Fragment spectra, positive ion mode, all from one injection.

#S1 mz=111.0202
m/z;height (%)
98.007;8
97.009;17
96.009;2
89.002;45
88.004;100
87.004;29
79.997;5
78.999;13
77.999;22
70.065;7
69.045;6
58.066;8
No annotation. RT 6.7 min.

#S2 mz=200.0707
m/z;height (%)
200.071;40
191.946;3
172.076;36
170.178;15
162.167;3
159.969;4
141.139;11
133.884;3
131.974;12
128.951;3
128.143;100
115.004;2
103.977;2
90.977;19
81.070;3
Mass differences fit CO to 172.076. RT 6.7 min.

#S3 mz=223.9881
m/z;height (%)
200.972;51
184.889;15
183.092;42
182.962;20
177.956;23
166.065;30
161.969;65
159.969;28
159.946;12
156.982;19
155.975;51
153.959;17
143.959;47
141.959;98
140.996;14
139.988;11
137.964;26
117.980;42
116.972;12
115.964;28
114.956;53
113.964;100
Likely inorganic or metal-containing ion. RT 6.8 min.

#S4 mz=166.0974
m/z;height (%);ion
166.097;23;C8H12N3O+ precursor
143.997;3;
139.123;4;
125.986;4;
125.090;5;
125.071;7;C6H9N2O+ loss of C2H3N
124.087;100;C6H10N3+ loss of C2H2O
120.081;4;
102.970;5;
84.960;66;
84.044;2;
83.060;4;C4H7N2+ loss of C4H5NO
Ion C8H12N3O+, likely [M+H]+ of C8H11N3O; structure open. RT 6.5 min.

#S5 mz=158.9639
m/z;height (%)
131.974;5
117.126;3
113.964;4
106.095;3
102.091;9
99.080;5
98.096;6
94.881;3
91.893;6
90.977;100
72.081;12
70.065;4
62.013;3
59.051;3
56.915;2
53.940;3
Likely inorganic or metal-containing ion. A better scan would help confirm this. RT 6.6 min.

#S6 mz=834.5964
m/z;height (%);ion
407.009;4;
375.766;4;
373.267;5;
369.020;5;
222.225;5;
214.068;4;
207.998;41;
184.073;100;C5H15NO4P+
176.978;4;
157.861;4;
146.982;77;
125.000;6;C2H6O4P+
120.966;15;
113.080;4;
110.021;5;
109.101;4;
86.096;46;C5H12N+
81.070;6;C6H9+
71.086;4;C5H11+
71.073;6;
67.054;8;C5H7+
57.070;4;C4H9+
Likely the lipid PC 40:6 (C48H84NO8P, [M+H]+). A better scan would help confirm this. RT 6.8 min.

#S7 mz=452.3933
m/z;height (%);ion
432.055;5;
316.395;5;
290.314;4;
267.254;4;
240.152;11;
239.148;64;C10H23O6+
177.112;11;
151.096;6;C6H15O4+
134.089;6;
133.086;64;
90.976;5;
90.063;5;
89.060;100;
61.908;3;
57.070;5;C4H9+
56.042;3;
53.060;3;
[M+NH4]+ of C24H50O6; probably CCCCCCCCCCCCCCOCCOCCOCCOCCOCCO or a near isomer. RT 6.7 min.
Chance of each structure for C24H50O6 [M+NH4]+: CCCCCCCCCCCCCCOCCOCCOCCOCCOCCO 73%; other 27%

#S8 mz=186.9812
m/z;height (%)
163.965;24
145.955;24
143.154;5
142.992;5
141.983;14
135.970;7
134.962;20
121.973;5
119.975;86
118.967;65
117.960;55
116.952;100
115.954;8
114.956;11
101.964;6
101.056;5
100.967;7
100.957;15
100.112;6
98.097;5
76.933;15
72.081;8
Likely inorganic or metal-containing ion. RT 6.5 min.

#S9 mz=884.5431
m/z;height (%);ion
845.407;8;
799.524;8;
726.385;11;
613.804;8;
575.705;8;
445.202;8;C28H29O5+
386.276;29;
385.273;100;C25H37O3+
238.232;8;
145.101;10;C11H13+
131.086;13;C10H11+
119.086;10;C9H11+
117.070;9;C9H9+
114.909;8;
109.101;10;C8H13+
105.070;20;C8H9+
95.085;19;C7H11+
93.070;29;C7H9+
91.054;15;C7H7+
81.070;23;C6H9+
79.054;25;C6H7+
67.054;29;C5H7+
Ion formula probably C50H79NO10P+. RT 6.7 min.

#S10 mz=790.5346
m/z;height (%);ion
597.372;4;
527.210;5;
461.270;5;
389.380;5;
344.224;4;
341.809;4;
294.157;4;
293.119;4;
186.078;14;
185.077;21;
184.073;100;
164.008;23;C2H8NNaO4P+
120.966;39;
95.085;7;C7H11+
86.096;12;C5H12N+
81.070;4;C6H9+
71.086;6;C5H11+
67.055;5;C5H7+
60.930;3;
57.070;5;C4H9+
Ion formula probably C43H78NNaO8P+. RT 6.5 min.

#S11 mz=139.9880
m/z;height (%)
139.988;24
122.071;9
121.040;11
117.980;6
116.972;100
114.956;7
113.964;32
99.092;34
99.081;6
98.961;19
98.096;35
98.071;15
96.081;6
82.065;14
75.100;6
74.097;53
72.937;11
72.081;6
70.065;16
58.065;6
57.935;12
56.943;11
Reads as nickel adduct ion (NiC4H6N2+). RT 6.7 min.

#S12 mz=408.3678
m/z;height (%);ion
376.686;4;
369.960;5;
297.271;5;
270.095;4;
196.126;7;
195.123;100;C8H19O5+
151.096;13;C6H15O4+
133.086;47;
107.070;12;C4H11O3+
90.976;5;
89.060;95;
87.044;4;C4H7O2+
72.943;4;
71.090;4;
57.070;7;C4H9+
[M+NH4]+ of C22H46O5; a weak lead is 2-[2-[2-(2-tetradecoxyethoxy)ethoxy]ethoxy]ethanol, CCCCCCCCCCCCCCOCCOCCOCCOCCO or something close to it. RT 6.8 min.
Chance of each structure for C22H46O5 [M+NH4]+: 2-[2-[2-(2-tetradecoxyethoxy)ethoxy]ethoxy]ethanol, CCCCCCCCCCCCCCOCCOCCOCCOCCO 63%; other 37%

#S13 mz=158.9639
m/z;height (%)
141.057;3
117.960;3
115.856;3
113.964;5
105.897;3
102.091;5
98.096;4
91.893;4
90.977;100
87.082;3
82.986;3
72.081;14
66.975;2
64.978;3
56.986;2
Likely inorganic or metal-containing ion. A better scan would help confirm this. RT 6.5 min.

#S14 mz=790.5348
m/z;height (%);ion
667.086;4;
186.078;16;
185.077;21;
184.073;100;
164.008;72;C2H8NNaO4P+
146.982;6;C2H5NaO4P+
145.998;7;C2H6NNaO3P+
133.101;4;C10H13+
125.000;7;
120.966;93;
119.085;6;C9H11+
109.101;6;C8H13+
95.085;15;C7H11+
93.070;5;C7H9+
91.054;5;C7H7+
86.096;16;C5H12N+
85.101;4;C6H13+
81.070;8;C6H9+
79.054;5;C6H7+
71.086;5;C5H11+
67.054;10;C5H7+
57.070;10;C4H9+
Ion formula probably C43H78NNaO8P+. RT 6.6 min.

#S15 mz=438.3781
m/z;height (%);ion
414.067;5;
352.303;5;
309.013;5;
244.131;4;
239.149;64;C10H23O6+
195.123;8;C8H19O5+
180.945;5;
177.112;10;
155.010;5;
151.096;7;C6H15O4+
133.086;63;
104.044;4;
90.977;7;
89.060;100;
71.086;4;C5H11+
Ion C23H52NO6+, likely [M+NH4]+ of C23H48O6; structure open. RT 6.6 min.
Chance of each structure for C23H48O6 [M+NH4]+: 2-[2-[2-[2-(2-tridecoxyethoxy)ethoxy]ethoxy]ethoxy]ethanol, CCCCCCCCCCCCCOCCOCCOCCOCCOCCO 20%; CCCCCCCCCCCC(C)OCCOCCOCCOCCOCCO (in silico) 11%; other 69%

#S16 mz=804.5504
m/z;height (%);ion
621.484;4;
313.273;3;
184.073;16;
146.982;100;C2H5NaO4P+
123.117;3;
119.086;5;C9H11+
109.101;3;
105.070;3;
95.085;10;C7H11+
93.070;4;C7H9+
91.054;7;C7H7+
86.096;63;C5H12N+
85.101;4;
83.086;3;
81.070;7;C6H9+
79.054;2;
71.086;5;C5H11+
71.073;6;
67.054;4;C5H7+
57.070;7;C4H9+
Ion C44H80NNaO8P+, likely [M+Na]+ of C44H80NO8P; structure open. RT 6.5 min.

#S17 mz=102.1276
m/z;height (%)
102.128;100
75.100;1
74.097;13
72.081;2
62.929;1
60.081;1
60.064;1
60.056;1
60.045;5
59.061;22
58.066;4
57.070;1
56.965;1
Ion formula C6H16N+; adduct and structure open. May be an in-source fragment. RT 6.5 min.

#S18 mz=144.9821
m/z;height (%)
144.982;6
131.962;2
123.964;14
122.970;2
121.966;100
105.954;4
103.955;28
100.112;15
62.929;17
Likely inorganic or metal-containing ion. RT 6.5 min.

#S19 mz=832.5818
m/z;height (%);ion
672.323;5;
576.189;6;
553.286;5;
495.162;6;
426.052;5;
405.956;5;
311.136;5;
207.998;16;C3H8NNaO6P+
200.025;6;
185.077;5;
184.073;100;
154.852;6;
146.982;71;C2H5NaO4P+
144.948;4;
125.000;7;
120.966;5;
95.085;7;C7H11+
91.054;8;C7H7+
86.096;49;C5H12N+
71.086;6;C5H11+
67.054;7;C5H7+
Ion formula probably C46H84NNaO8P+. RT 6.6 min.

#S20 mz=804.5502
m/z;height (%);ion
621.488;3;
184.073;13;
146.982;100;C2H5NaO4P+
133.101;3;
119.086;4;C9H11+
109.101;4;C8H13+
105.070;4;
95.085;7;C7H11+
93.070;4;
91.054;6;C7H7+
87.100;3;
86.096;64;C5H12N+
85.101;4;C6H13+
83.085;2;
81.070;6;C6H9+
79.054;2;
71.086;8;C5H11+
71.073;4;
69.070;4;
67.054;6;C5H7+
57.070;8;C4H9+
Ion C44H80NNaO8P+, likely [M+Na]+ of C44H80NO8P; structure open. RT 6.8 min.

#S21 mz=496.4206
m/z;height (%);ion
377.728;8;
283.175;53;C12H27O7+
184.797;6;
177.112;23;
155.160;8;
133.086;81;
106.989;5;
91.893;13;
90.063;7;
89.060;100;
74.039;6;
52.983;5;
Ion C26H58NO7+, likely [M+NH4]+ of C26H54O7; structure open. RT 6.7 min.
Chance of each structure for C26H54O7 [M+NH4]+: 3,6,9,12,15,18-Hexaoxadotriacontan-1-ol, CCCCCCCCCCCCCCOCCOCCOCCOCCOCCOCCO 30%; CCCCCCCCCCCCC(C)OCCOCCOCCOCCOCCOCCO (in silico) 7%; other 63%

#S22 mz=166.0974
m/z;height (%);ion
166.097;32;C8H12N3O+ precursor
125.090;10;
125.071;10;C6H9N2O+ loss of C2H3N
124.087;100;C6H10N3+ loss of C2H2O
120.081;3;
102.970;2;
91.893;3;
84.960;27;
84.044;3;
83.060;4;
Ion C8H12N3O+, likely [M+H]+ of C8H11N3O; structure open. RT 6.7 min.

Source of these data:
Acquired on: Q Exactive
Run type: blank
Dataset: Mice GI lumen contents
Keywords: Metabolomics, Mice, Mice GI contents
